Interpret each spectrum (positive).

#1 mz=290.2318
71.049 107 C4H7O+ | 99.044 89 C5H7O2+ | 109.101 486 C8H13+ | 123.080 153 C8H11O+ | 127.112 609 C8H15O+ | 133.101 97 C10H13+ | 149.132 89 C11H17+ | 151.112 208 C10H15O+ | 191.143 211 C13H19O+ | 209.153 640 C13H21O2+ | 210.157 126 | 227.164 999 C13H23O3+ | 228.167 160 | 290.232 96 C15H32NO4+ precursor
Ion C15H32NO4+, likely [M+NH4]+ of C15H28O4; structure open. Retention 2.5 min.

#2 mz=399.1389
60.045 38 | 91.054 32 C7H7+ | 132.066 44 | 145.065 34 C10H9O+ | 147.044 313 C9H7O2+ | 173.096 48 C12H13O+ | 201.091 74 C13H13O2+ | 202.060 204 C10H11NaO3+• | 219.102 70 C13H15O3+ | 221.117 34 C13H17O3+ | 233.117 184 C14H17O3+ | 251.127 100 C14H19O4+ | 380.243 49 | 399.141 999 C20H24NaO7+ precursor
Ion C20H24NaO7+, likely [M+Na]+ of C20H24O7; structure open. A better scan would help confirm this. Retention 2.5 min.
Structure candidates for C20H24O7 [M+Na]+, most likely first: COc1cc(C(O)C(CO)Oc2ccc(C=CCO)cc2OC)ccc1O (0.25) | other (0.75)

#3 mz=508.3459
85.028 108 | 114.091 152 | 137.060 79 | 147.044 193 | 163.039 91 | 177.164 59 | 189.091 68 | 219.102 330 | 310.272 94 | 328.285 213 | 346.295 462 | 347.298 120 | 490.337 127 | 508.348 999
Tentative formulas, best first: C29H50NO4S+, score 0.84. Top candidate: [M+H]+ of C29H49NO4S. Under C29H50NO4S+: assigned ions: 490.337 C29H48NO3S+, 346.295 C19H40NO4+, 328.285 C19H38NO3+, 310.272 C19H36NO2+, 219.102 C13H15O3+, 189.091 C12H13O2+, 177.164 C13H21+, 163.039 C9H7O3+, 147.044 C9H7O2+, 114.091 C6H12NO+, 85.028 C4H5O2+. Mass differences fit H2O to 490.337. Retention 2.5 min.

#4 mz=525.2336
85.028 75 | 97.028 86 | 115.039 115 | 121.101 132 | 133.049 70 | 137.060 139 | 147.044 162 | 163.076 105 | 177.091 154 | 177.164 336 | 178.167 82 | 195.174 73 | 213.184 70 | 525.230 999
Tentative formulas, best first: C26H37O11+, score 0.64. Top candidate: [M+H]+ of C26H36O11. Under C26H37O11+: fragment formulas: 213.184 C13H25O2+, 195.174 C13H23O+, 177.164 C13H21+, 177.091 C11H13O2+, 163.076 C10H11O2+, 147.044 C9H7O2+, 133.049 C5H9O4+, 121.101 C9H13+, 115.039 C5H7O3+, 97.028 C5H5O2+, 85.028 C4H5O2+. Retention 2.5 min.

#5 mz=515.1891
137.060 647 | 140.068 671 | 147.044 84 C9H7O2+ | 149.060 276 C9H9O2+ | 151.039 638 C8H7O3+ | 165.055 76 C9H9O3+ | 167.070 154 C9H11O3+ | 177.055 680 C10H9O3+ | 179.071 104 C10H11O3+ | 241.086 85 C15H13O3+ | 271.096 657 C16H15O4+ | 272.100 121 | 273.112 221 C16H17O4+ | 515.188 999 C25H32NaO10+ precursor
Tentatively Schizandriside, COc1cc(C2c3cc(O)c(OC)cc3CC(CO)C2COC2OCC(O)C(O)C2O)ccc1O or a related isomer (C25H32O10, [M+Na]+). Likely class: Lignan glycosides. Another ion of the same compound would help confirm this. Retention 2.5 min.

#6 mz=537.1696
131.049 124 C9H7O+ | 137.060 167 | 140.068 141 | 147.044 99 C9H7O2+ | 151.039 60 C8H7O3+ | 161.059 88 C10H9O2+ | 163.076 86 C10H11O2+ | 175.037 999 C8H8NaO3+ | 176.040 69 | 177.055 70 C10H9O3+ | 267.156 173 | 293.136 72 C14H22NaO5+ | 507.162 117 C26H28NaO9+ | 537.173 695 C27H30NaO10+ precursor
Ion C27H30NaO10+, likely [M+Na]+ of C27H30O10; structure open. Retention 2.6 min.
Structure candidates for C27H30O10 [M+Na]+, most likely first: COc1cc(C(CO)C(=O)c2ccc(OC(CO)C(O)c3ccc(O)c(OC)c3)c(OC)c2)ccc1O (0.42) | other (0.58)

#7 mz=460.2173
71.049 198 C4H7O+ | 85.029 254 C4H5O2+ | 117.070 999 C9H9+ | 118.073 93 | 129.055 124 C6H9O3+ | 163.039 277 C9H7O3+ | 164.042 183
Tentatively CC1OC(OCC2OC(OCC=Cc3ccccc3)C(O)C(O)C2O)C(O)C(O)C1O or a related isomer (C21H30O10, [M+NH4]+). Retention 2.6 min.
Structure candidates for C21H30O10 [M+NH4]+, most likely first: CC1OC(OCC2OC(OCC=Cc3ccccc3)C(O)C(O)C2O)C(O)C(O)C1O (0.33) | other (0.67)

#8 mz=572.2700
131.049 41 C9H7O+ | 151.075 45 C9H11O2+ | 161.060 66 C10H9O2+ | 163.075 188 C10H11O2+ | 167.070 999 C9H11O3+ | 168.074 90 | 179.070 42 C10H11O3+ | 181.086 94 C10H13O3+ | 193.086 249 C11H13O3+ | 233.117 43 C14H17O3+ | 355.154 91 | 387.180 69 | 405.191 144 C22H29O7+
Tentatively Ssioriside, COc1cc(CC(CO)C(COC2OCC(O)C(O)C2O)Cc2cc(OC)c(O)c(OC)c2)cc(OC)c1O or a related isomer (C27H38O12, [M+NH4]+). Retention 2.6 min.
Structure candidates for C27H38O12 [M+NH4]+, most likely first: Ssioriside, COc1cc(CC(CO)C(COC2OCC(O)C(O)C2O)Cc2cc(OC)c(O)c(OC)c2)cc(OC)c1O (0.69) | other (0.31)

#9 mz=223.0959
99.044 73 C5H7O2+ | 109.065 46 C7H9O+ | 119.049 81 C8H7O+ | 121.065 49 C8H9O+ | 123.080 40 C8H11O+ | 151.075 214 C9H11O2+ | 175.075 80 C11H11O2+ | 177.091 46 C11H13O2+ | 179.070 97 C10H11O3+ | 190.026 104 | 193.086 75 C11H13O3+ | 205.086 63 C12H13O3+ | 208.037 101 | 223.096 999 C12H15O4+ precursor
Ion C12H15O4+, likely [M+H]+ of C12H14O4; structure open. Retention 2.7 min.

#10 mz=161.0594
69.070 326 | 83.086 111 | 84.960 211 | 91.054 116 C7H7+ | 105.070 637 C8H9+ | 113.964 223 | 115.054 131 C9H7+ | 118.041 117 C8H6O+• | 131.974 134 | 133.065 566 C9H9O+ | 137.987 100 | 138.986 127 | 146.036 488 C9H6O2+• | 161.060 999 C10H9O2+ precursor
[M+H-H2O]+ of C10H10O3; best candidate, uncertain: 2-Methoxycinnamic acid, COc1ccccc1C=CC(=O)O. Likely class: Cinnamic acids and derivatives. Retention 2.7 min.
Structure candidates for C10H10O3 [M+H-H2O]+, most likely first: 2-Methoxycinnamic acid, COc1ccccc1C=CC(=O)O (0.61) | Coniferyl aldehyde, COc1cc(C=CC=O)ccc1O (0.08) | 2-ethenyl-6-methoxybenzoic acid, C=Cc1cccc(OC)c1C(=O)O (0.03) | 3-(methoxymethylidene)-1-benzofuran-2-ol, COC=C1c2ccccc2OC1O (0.03) | other (0.25)

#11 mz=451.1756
137.060 999 | 138.063 95 | 147.044 48 C9H7O2+ | 161.059 41 C10H9O2+ | 221.060 53 C15H9O2+ | 253.086 43 C16H13O3+ | 285.112 175 C17H17O4+
Ion C26H27O7+, likely [M+H]+ of C26H26O7; structure open. Retention 2.7 min.
Structure candidates for C26H26O7 [M+H]+, most likely first: COc1cc(C2Oc3cc(OCCO)c4c(c3CC2O)CCc2cc(O)ccc2-4)ccc1O (0.50) | other (0.50)

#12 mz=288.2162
93.070 348 C7H9+ | 95.086 596 C7H11+ | 99.044 387 C5H7O2+ | 111.080 674 C7H11O+ | 121.065 582 C8H9O+ | 147.044 740 | 147.117 486 C11H15+ | 167.034 999 | 167.107 340 | 207.138 598 C13H19O2+ | 217.122 666 | 225.146 397 | 235.133 743 | 253.143 936
Ion formula probably C15H30NO4+. This spectrum alone may not be enough to confirm it. Retention 2.7 min.

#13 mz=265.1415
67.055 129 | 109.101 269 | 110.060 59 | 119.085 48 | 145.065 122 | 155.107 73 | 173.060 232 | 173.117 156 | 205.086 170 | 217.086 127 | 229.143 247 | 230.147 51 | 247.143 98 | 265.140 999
Fragments with one fitting formula: 119.085 C9H11+, 109.101 C8H13+, 67.055 C5H7+. Retention 2.7 min.

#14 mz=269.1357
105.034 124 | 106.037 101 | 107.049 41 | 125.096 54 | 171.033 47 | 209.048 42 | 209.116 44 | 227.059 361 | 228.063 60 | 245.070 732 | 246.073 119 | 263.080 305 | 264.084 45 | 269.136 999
Ion formula probably C12H22NaO5+. Another ion of the same compound would help confirm this. Much of the strong signal is not assigned to this ion. Retention 2.7 min.

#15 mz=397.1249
95.049 42 C6H7O+ | 95.086 22 C7H11+ | 107.086 24 C8H11+ | 109.065 23 C7H9O+ | 123.044 46 C7H7O2+ | 131.049 23 C9H7O+ | 135.081 23 C9H11O+ | 137.059 108 | 147.044 60 C9H7O2+ | 151.039 23 C8H7O3+ | 161.060 46 C10H9O2+ | 162.067 29 C10H10O2+• | 167.070 27 C9H11O3+ | 397.126 999 C20H22NaO7+ precursor
Ion formula probably C20H22NaO7+. Retention 2.8 min.
Structure candidates for C20H22O7 [M+Na]+, most likely first: Nortrachelogenin, COc1cc(CC2COC(=O)C2(O)Cc2ccc(O)c(OC)c2)ccc1O (0.26) | Hydroxymatairesinol, COc1cc(CC2C(=O)OCC2C(O)c2ccc(O)c(OC)c2)ccc1O (0.03) | other (0.71)

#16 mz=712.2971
137.060 936 | 147.044 99 C9H7O2+ | 149.060 100 C9H9O2+ | 161.060 81 C10H9O2+ | 167.070 120 C9H11O3+ | 265.085 68 C17H13O3+ | 271.096 999 C16H15O4+ | 272.100 129 | 285.112 177 C17H17O4+ | 297.111 255 C18H17O4+ | 309.112 128 C19H17O4+ | 327.122 267 C19H19O5+ | 447.162 374 | 448.167 74
Ion C37H46NO13+, likely [M+NH4]+ of C37H42O13; structure open. Retention 2.8 min.

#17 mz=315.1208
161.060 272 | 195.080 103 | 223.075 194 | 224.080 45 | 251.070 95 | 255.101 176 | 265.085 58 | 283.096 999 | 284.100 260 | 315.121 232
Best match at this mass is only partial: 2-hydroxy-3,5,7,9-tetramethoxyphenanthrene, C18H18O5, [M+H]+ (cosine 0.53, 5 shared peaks). Tentative formulas, best first: C18H19O5+, score 0.24. Mass differences fit CH4O to 283.096, C2H4O2 to 255.101. Retention 2.8 min.

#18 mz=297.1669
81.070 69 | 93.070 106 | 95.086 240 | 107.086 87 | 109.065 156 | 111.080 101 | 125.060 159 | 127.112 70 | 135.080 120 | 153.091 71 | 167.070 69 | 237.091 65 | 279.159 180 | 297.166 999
Fragments with one fitting formula: 127.112 C8H15O+, 107.086 C8H11+, 95.086 C7H11+, 93.070 C7H9+, 81.070 C6H9+. Retention 2.8 min.

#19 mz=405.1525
55.018 93 C3H3O+ | 119.049 92 C8H7O+ | 133.065 70 C9H9O+ | 137.060 131 | 147.044 396 C9H7O2+ | 151.039 181 C8H7O3+ | 161.060 309 C10H9O2+ | 167.070 223 C9H11O3+ | 177.055 68 C10H9O3+ | 179.070 999 C10H11O3+ | 180.074 117 | 181.050 180 C9H9O4+ | 203.070 166 C12H11O3+ | 233.081 65 C13H13O4+
Ion C21H25O8+, likely [M+H]+ of C21H24O8; structure open. Retention 2.9 min.
Structure candidates for C21H24O8 [M+H]+, most likely first: COc1cc(C=CC=O)ccc1OC(CO)C(O)c1cc(OC)c(O)c(OC)c1 (0.30) | Nitidanin, COc1cc(C2Oc3cc(C=CCO)cc(OC)c3OC2CO)cc(OC)c1O (0.24) | C=CC(O)c1cc(OC)c2c(c1)OC(c1cc(OC)c(O)c(OC)c1)C(CO)O2 (0.03) | other (0.43)

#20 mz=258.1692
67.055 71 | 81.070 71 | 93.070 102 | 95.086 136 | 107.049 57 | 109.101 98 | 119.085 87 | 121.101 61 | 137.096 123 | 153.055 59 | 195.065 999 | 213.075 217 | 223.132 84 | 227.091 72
Ion formula probably C13H24NO4+. A better scan would help confirm this. Much of the strong signal is not assigned to this ion. Retention 2.9 min.

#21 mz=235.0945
81.070 58 C6H9+ | 93.070 46 C7H9+ | 105.070 62 C8H9+ | 107.049 52 C7H7O+ | 119.085 57 C9H11+ | 133.065 56 C9H9O+ | 133.101 62 C10H13+ | 147.080 90 C10H11O+ | 157.065 44 C11H9O+ | 161.060 71 C10H9O2+ | 175.075 107 C11H11O2+ | 203.070 191 | 216.101 45 | 235.095 999 C11H16NaO4+ precursor
Ion C11H16NaO4+, likely [M+Na]+ of C11H16O4; structure open. Another ion of the same compound would help confirm this. Retention 2.9 min.

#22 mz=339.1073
97.028 77 C5H5O2+ | 145.028 291 C9H5O2+ | 177.055 999 C10H9O3+ | 178.058 120
Tentatively HY-N2723, COc1cc(C=CC(=O)OCC2OC(O)C(O)C(O)C2O)ccc1O or a related isomer (C16H20O9, [M+H-H2O]+). Retention 2.9 min.
Structure candidates for C16H20O9 [M+H-H2O]+, most likely first: HY-N2723, COc1cc(C=CC(=O)OCC2OC(O)C(O)C(O)C2O)ccc1O (0.19) | Feruloyl Hexoside, COc1cc(C=CC(=O)OC2OC(CO)C(O)C(O)C2O)ccc1O (0.14) | other (0.67)

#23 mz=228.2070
67.055 266 C5H7+ | 72.081 999 C4H10N+ | 81.070 169 C6H9+ | 95.049 376 C6H7O+ | 98.060 232 C5H8NO+ | 109.028 153 | 109.101 529 C8H13+ | 123.044 293 | 141.055 429 | 155.070 551 | 156.138 563 C9H18NO+ | 167.070 307 | 183.149 621 C10H19N2O+ | 185.081 223
Ion formula C12H26N3O+; adduct and structure open. A better scan would help confirm this. Retention 2.9 min.

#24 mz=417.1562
74.097 80 | 107.049 131 C7H7O+ | 131.049 93 C9H7O+ | 137.059 106 | 147.044 140 C9H7O2+ | 167.070 999 C9H11O3+ | 168.074 83 | 173.060 176 C11H9O2+ | 181.050 699 C9H9O4+ | 182.053 91 | 191.070 292 C11H11O3+ | 217.086 105 C13H13O3+ | 233.081 113 C13H13O4+ | 417.160 113
[M+H-H2O]+ of C22H26O9; best candidate, uncertain: Ciwujiatone, COc1cc(C(=O)C2COC(c3cc(OC)c(O)c(OC)c3)C2CO)cc(OC)c1O. Retention 2.9 min.
Structure candidates for C22H26O9 [M+H-H2O]+, most likely first: Ciwujiatone, COc1cc(C(=O)C2COC(c3cc(OC)c(O)c(OC)c3)C2CO)cc(OC)c1O (0.55) | COc1cc(C2OCC3C2COC3(O)c2cc(OC)c(O)c(OC)c2)cc(OC)c1O (in silico) (0.03) | other (0.42)

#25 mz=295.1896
71.049 372 C4H7O+ | 81.070 133 C6H9+ | 93.070 381 C7H9+ | 95.086 465 C7H11+ | 107.086 401 C8H11+ | 109.101 250 C8H13+ | 121.101 291 C9H13+ | 125.060 142 C7H9O2+ | 129.055 208 C6H9O3+ | 149.133 829 C11H17+ | 167.143 999 C11H19O+ | 209.117 197 C12H17O3+ | 231.138 188 C15H19O2+ | 295.188 167 C17H27O4+ precursor
Ion C17H27O4+, likely [M+H]+ of C17H26O4; structure open. Retention 3.0 min.

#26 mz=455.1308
84.044 12 | 85.028 20 C4H5O2+ | 107.049 14 C7H7O+ | 123.044 15 C7H7O2+ | 137.059 17 | 140.068 15 | 145.028 39 C9H5O2+ | 147.044 66 C9H7O2+ | 167.070 13 C9H11O3+ | 177.055 213 C10H9O3+ | 178.058 19 | 195.065 11 C10H11O4+ | 331.079 47 | 455.131 999 C22H24NaO9+ precursor
Ion C22H24NaO9+, likely [M+Na]+ of C22H24O9; structure open. Retention 3.0 min.

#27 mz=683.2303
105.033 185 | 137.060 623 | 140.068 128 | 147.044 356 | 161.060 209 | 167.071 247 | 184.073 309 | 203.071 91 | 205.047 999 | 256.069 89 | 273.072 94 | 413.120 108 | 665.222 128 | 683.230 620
Tentative formulas, best first: C33H40NaO14+, score 0.17. Mass differences fit H2O to 665.222. Retention 3.1 min.

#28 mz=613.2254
137.060 101 | 163.039 115 C9H7O3+ | 167.070 999 C9H11O3+ | 168.074 91 | 173.060 284 C11H9O2+ | 181.049 372 C9H9O4+ | 191.070 71 C11H11O3+ | 205.086 75 C12H13O3+ | 233.081 106 C13H13O4+ | 235.096 85 C13H15O4+ | 385.128 117 C21H21O7+ | 387.144 100 C21H23O7+ | 417.154 146 C22H25O8+ | 613.228 77 C32H37O12+ precursor
Ion formula probably C32H37O12+. Retention 3.1 min.

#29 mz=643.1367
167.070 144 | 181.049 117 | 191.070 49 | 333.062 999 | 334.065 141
Likely Sulfadimethoxine, COc1cc(NS(=O)(=O)c2ccc(N)cc2)nc(OC)n1 (C12H14N4O4S, [2M+Na]+). Another ion of the same compound would help confirm this. Retention 3.1 min.

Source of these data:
Species: Mus musculus
Acquired on: Q Exactive
Preparation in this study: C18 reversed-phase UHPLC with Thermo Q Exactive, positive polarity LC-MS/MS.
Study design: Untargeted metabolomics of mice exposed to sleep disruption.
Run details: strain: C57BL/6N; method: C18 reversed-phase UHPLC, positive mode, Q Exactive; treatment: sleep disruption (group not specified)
Data set: ONR MouseStudy
